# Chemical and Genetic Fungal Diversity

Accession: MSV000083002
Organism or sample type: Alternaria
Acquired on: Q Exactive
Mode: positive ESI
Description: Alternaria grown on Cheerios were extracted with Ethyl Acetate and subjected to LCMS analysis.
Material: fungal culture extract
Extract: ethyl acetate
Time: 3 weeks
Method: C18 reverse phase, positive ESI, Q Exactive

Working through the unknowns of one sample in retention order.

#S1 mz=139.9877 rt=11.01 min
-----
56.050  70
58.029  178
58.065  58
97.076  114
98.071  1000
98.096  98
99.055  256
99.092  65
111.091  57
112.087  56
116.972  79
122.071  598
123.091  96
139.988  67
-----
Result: Unknown.

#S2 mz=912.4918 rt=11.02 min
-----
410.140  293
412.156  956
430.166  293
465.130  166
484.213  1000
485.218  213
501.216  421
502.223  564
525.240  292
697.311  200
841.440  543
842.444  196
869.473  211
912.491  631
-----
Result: No confident match or formula.

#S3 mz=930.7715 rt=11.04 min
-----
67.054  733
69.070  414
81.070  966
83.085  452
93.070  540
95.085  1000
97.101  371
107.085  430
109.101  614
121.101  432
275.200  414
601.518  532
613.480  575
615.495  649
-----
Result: C57H104NO8+; most likely C57H100O8 as [M+NH4]+. No structure assigned. Estimated probability 0.88.
Fragment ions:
615.495: C39H67O5+
613.480: C39H65O5+
601.518: C39H69O4+
275.200: C18H27O2+
109.101: C8H13+
107.085: C8H11+
97.101: C7H13+
95.085: C7H11+
93.070: C7H9+
83.085: C6H11+
81.070: C6H9+
69.070: C5H9+
67.054: C5H7+

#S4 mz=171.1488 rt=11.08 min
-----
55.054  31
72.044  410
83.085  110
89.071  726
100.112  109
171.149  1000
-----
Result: C9H19N2O+; most likely C9H18N2O as [M+H]+. No structure assigned. Estimated probability 0.89.
Fragment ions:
171.149: precursor
100.112: C6H14N+
89.071: C3H9N2O+
83.085: C6H11+
72.044: C3H6NO+
55.054: C4H7+
Ranked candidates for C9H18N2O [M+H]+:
3-Cyclohexyl-1,1-dimethylurea, CN(C)C(=O)NC1CCCCC1, p=28%
none of these, p=72%

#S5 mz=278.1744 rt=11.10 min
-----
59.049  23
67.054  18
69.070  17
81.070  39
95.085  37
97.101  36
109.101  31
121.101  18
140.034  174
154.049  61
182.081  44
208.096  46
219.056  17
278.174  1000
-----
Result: C16H24NO3+; most likely C16H23NO3 as [M+H]+. No structure assigned. Estimated probability 0.90.
Fragment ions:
278.174: precursor
208.096: C11H14NO3+
182.081: C9H12NO3+
154.049: C7H8NO3+
140.034: C6H6NO3+
109.101: C8H13+
97.101: C7H13+
95.085: C7H11+
81.070: C6H9+
69.070: C5H9+
67.054: C5H7+
59.049: C3H7O+
Ranked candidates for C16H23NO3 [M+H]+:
Cordypyridone B, C=CC1(C)CC(C)CC(C)C1c1c(O)ccn(O)c1=O, p=33%
CC1CC(C)C2c3c(ccn(O)c3=O)OC(C)C2(C)C1, p=16%
C=CCC1CC(C)CC(C)C1c1c(O)ccn(O)c1=O, p=12%
Hypocrellutin A, CC1CC(C)C2c3c(ccn(O)c3=O)OC(C)(C1)C2C, p=10%
none of these, p=29%

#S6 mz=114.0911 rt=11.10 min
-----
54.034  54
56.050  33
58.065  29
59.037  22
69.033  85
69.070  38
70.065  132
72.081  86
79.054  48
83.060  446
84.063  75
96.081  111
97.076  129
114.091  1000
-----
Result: C6H12NO+; most likely C6H11NO as [M+H]+. No structure assigned.

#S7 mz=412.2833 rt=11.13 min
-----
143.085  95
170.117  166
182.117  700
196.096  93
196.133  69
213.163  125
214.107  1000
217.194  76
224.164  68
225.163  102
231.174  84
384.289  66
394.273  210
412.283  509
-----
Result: Composition C26H38NO3+; not identified further. Estimated probability 0.99.
Fragment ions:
412.283: precursor
394.273: C26H36NO2+
384.289: C25H38NO2+
231.174: C16H23O+
225.163: C17H21+
224.164: C13H22NO2+
217.194: C16H25+
213.163: C16H21+
196.133: C11H18NO2+
196.096: C10H14NO3+
182.117: C10H16NO2+
170.117: C9H16NO2+
143.085: C11H11+

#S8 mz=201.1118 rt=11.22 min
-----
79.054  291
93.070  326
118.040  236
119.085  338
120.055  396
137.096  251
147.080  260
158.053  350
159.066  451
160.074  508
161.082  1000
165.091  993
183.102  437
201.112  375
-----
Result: C10H17O4+; most likely C10H16O4 as [M+H]+. No structure assigned. Estimated probability 0.84.
Fragment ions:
201.112: precursor
183.102: C10H15O3+
165.091: C10H13O2+
147.080: C10H11O+
137.096: C9H13O+
119.085: C9H11+
93.070: C7H9+
79.054: C6H7+

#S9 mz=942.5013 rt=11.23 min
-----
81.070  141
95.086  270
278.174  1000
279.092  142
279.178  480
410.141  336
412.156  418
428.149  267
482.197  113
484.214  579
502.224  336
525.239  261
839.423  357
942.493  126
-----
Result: Tentative composition C47H76NO18+. Estimated probability 0.51.
Fragment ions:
942.493: precursor
525.239: C19H41O16+
482.197: C20H34O13+•
428.149: C26H22NO5+
410.141: C16H26O12+•
278.174: C16H24NO3+
95.086: C7H11+
81.070: C6H9+

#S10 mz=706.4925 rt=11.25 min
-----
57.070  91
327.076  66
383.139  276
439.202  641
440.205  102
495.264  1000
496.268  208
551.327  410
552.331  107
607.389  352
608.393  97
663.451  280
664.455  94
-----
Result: By mass alone: 57.070 C4H9+. Formula candidates: C46H64N3O3+ 0.24.

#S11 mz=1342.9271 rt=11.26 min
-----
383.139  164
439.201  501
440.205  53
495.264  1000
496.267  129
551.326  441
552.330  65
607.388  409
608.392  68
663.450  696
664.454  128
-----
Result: Tentative composition C84H130NO8P2+. Another ion of the same compound would help confirm this.

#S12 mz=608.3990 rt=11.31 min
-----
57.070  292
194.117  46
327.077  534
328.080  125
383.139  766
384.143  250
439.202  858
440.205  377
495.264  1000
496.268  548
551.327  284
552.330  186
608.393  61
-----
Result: Composition C31H54N5O7+; not identified further. A better scan would help confirm this. Some main peaks are unassigned, so the spectrum may be mixed.

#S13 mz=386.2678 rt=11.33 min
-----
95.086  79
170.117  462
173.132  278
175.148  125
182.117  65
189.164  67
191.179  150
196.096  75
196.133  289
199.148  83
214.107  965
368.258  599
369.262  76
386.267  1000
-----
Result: C24H36NO3+; most likely C24H35NO3 as [M+H]+. No structure assigned. Estimated probability 0.92.
Fragment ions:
386.267: precursor
368.258: C24H34NO2+
199.148: C15H19+
196.133: C11H18NO2+
196.096: C10H14NO3+
191.179: C14H23+
189.164: C14H21+
182.117: C10H16NO2+
175.148: C13H19+
173.132: C13H17+
170.117: C9H16NO2+
95.086: C7H11+

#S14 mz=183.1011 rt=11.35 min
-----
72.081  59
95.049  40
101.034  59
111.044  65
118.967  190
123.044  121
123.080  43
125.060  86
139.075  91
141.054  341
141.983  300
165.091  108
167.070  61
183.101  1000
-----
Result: C10H15O3+; most likely C10H14O3 as [M+H]+. No structure assigned. Estimated probability 0.76.
Fragment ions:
183.101: precursor
167.070: C9H11O3+
165.091: C10H13O2+
141.054: C7H9O3+
139.075: C8H11O2+
125.060: C7H9O2+
123.080: C8H11O+
123.044: C7H7O2+
111.044: C6H7O2+
95.049: C6H7O+

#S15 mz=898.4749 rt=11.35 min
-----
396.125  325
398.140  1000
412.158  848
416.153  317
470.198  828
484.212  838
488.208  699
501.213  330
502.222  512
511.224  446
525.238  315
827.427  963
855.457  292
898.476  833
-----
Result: Unassigned.

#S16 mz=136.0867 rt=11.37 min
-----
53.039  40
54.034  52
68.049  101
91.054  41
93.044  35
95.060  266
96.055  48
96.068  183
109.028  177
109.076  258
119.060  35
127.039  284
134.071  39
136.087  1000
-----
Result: Composition C7H10N3+; not identified further. Estimated probability 1.00.
Fragment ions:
136.087: precursor
119.060: C7H7N2+
109.076: C6H9N2+
96.055: C4H6N3+
95.060: C5H7N2+
93.044: C5H5N2+
68.049: C4H6N+
54.034: C3H4N+
53.039: C4H5+

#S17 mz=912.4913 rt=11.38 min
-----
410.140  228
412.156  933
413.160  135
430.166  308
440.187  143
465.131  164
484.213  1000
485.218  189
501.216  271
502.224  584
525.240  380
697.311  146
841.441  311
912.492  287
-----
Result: No annotation.

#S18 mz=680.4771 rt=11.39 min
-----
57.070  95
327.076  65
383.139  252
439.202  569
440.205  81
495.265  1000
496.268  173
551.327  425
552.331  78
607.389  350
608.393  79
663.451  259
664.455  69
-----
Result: [M+NH4]+ of C42H63O4P, probably Tris(2,4-di-tert-butylphenyl)phosphate, CC(C)(C)c1ccc(OP(=O)(Oc2ccc(C(C)(C)C)cc2C(C)(C)C)Oc2ccc(C(C)(C)C)cc2C(C)(C)C)c(C(C)(C)C)c1. Estimated probability 0.86.
Fragment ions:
663.451: C42H64O4P+
607.389: C38H56O4P+
551.327: C34H48O4P+
495.265: C30H40O4P+
439.202: C26H32O4P+
383.139: C22H24O4P+
327.076: C18H16O4P+
57.070: C4H9+
Ranked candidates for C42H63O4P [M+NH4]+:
Tris(2,4-di-tert-butylphenyl)phosphate, CC(C)(C)c1ccc(OP(=O)(Oc2ccc(C(C)(C)C)cc2C(C)(C)C)Oc2ccc(C(C)(C)C)cc2C(C)(C)C)c(C(C)(C)C)c1, p=86%
none of these, p=14%

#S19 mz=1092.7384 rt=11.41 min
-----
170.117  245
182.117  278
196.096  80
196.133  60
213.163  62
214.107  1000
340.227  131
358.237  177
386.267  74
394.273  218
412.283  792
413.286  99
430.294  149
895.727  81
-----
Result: By mass alone: 170.117 C9H16NO2+.

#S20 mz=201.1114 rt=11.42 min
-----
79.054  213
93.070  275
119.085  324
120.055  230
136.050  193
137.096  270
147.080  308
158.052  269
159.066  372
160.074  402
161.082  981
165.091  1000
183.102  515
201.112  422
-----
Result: C10H17O4+; most likely C10H16O4 as [M+H]+. No structure assigned. Estimated probability 0.84.
Fragment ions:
201.112: precursor
183.102: C10H15O3+
165.091: C10H13O2+
147.080: C10H11O+
137.096: C9H13O+
119.085: C9H11+
93.070: C7H9+
79.054: C6H7+

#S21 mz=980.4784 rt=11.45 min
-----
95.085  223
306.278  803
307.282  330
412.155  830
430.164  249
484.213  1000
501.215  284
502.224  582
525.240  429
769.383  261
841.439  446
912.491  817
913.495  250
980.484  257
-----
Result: By mass alone: 95.085 C7H11+.

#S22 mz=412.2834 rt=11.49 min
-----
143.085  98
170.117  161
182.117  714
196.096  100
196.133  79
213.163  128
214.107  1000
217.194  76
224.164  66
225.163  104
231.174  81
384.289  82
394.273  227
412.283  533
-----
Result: Composition C26H38NO3+; not identified further. Likely class: Prenol lipids. Estimated probability 0.99.
Fragment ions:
412.283: precursor
394.273: C26H36NO2+
384.289: C25H38NO2+
231.174: C16H23O+
225.163: C17H21+
224.164: C13H22NO2+
217.194: C16H25+
213.163: C16H21+
196.133: C11H18NO2+
196.096: C10H14NO3+
182.117: C10H16NO2+
170.117: C9H16NO2+
143.085: C11H11+

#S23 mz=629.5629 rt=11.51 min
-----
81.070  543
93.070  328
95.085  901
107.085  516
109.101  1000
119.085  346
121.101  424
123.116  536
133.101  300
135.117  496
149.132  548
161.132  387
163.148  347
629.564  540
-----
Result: Formula candidates: C45H73O+ 0.83. The first would be C45H72O as [M+H]+. If C45H73O+: main product ions: 163.148 C12H19+, 161.132 C12H17+, 149.132 C11H17+, 135.117 C10H15+, 133.101 C10H13+, 119.085 C9H11+, 109.101 C8H13+, 107.085 C8H11+, 95.085 C7H11+, 93.070 C7H9+, 81.070 C6H9+.

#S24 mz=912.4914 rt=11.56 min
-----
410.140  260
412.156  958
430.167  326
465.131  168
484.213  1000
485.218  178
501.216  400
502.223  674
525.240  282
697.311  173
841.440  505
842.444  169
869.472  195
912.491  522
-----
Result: No confident match or formula.

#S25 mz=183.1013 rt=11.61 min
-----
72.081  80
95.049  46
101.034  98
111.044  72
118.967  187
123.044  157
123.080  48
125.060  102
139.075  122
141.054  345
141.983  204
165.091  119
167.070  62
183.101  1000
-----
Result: C10H15O3+; most likely C10H14O3 as [M+H]+. No structure assigned. Estimated probability 0.89.
Fragment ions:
183.101: precursor
167.070: C9H11O3+
165.091: C10H13O2+
141.054: C7H9O3+
139.075: C8H11O2+
125.060: C7H9O2+
123.080: C8H11O+
123.044: C7H7O2+
111.044: C6H7O2+
95.049: C6H7O+

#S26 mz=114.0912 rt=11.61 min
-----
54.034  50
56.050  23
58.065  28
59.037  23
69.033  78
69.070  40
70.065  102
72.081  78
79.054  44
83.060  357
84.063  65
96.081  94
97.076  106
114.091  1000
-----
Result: C6H12NO+; most likely C6H11NO as [M+H]+. No structure assigned.

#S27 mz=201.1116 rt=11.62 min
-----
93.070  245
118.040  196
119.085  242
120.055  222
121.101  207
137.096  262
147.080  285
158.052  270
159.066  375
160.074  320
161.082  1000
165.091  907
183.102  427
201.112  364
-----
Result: C10H17O4+; most likely C10H16O4 as [M+H]+. No structure assigned. Estimated probability 0.84.
Fragment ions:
201.112: precursor
183.102: C10H15O3+
165.091: C10H13O2+
147.080: C10H11O+
137.096: C9H13O+
119.085: C9H11+
93.070: C7H9+

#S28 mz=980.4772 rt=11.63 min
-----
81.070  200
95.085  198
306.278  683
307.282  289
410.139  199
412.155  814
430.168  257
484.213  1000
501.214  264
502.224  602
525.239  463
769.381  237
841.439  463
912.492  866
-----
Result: By mass alone: 95.085 C7H11+, 81.070 C6H9+.

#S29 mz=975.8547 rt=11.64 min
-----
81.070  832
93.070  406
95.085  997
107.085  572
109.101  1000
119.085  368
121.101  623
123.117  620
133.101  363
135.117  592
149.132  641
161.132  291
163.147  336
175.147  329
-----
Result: By mass alone: 163.147 C12H19+, 161.132 C12H17+, 149.132 C11H17+, 135.117 C10H15+, 133.101 C10H13+, 119.085 C9H11+, 109.101 C8H13+, 107.085 C8H11+, 95.085 C7H11+, 93.070 C7H9+, 81.070 C6H9+.
